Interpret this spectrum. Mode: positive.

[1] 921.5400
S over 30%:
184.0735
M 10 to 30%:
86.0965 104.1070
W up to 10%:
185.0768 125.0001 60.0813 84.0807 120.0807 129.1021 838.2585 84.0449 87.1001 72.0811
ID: Small ions: 104.1070 C5H14NO+, 86.0965 C5H12N+. Retention 361 s.

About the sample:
Species: Mus musculus
MS platform: Q Exactive
Study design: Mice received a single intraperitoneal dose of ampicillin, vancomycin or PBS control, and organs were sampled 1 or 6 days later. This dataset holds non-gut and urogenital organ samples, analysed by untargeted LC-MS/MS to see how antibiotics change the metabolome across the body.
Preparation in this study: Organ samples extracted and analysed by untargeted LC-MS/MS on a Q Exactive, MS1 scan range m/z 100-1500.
Sex: female
Material: heart
Project: ABX 3D Mouse Plates 22-28
Tags: 3DMouse
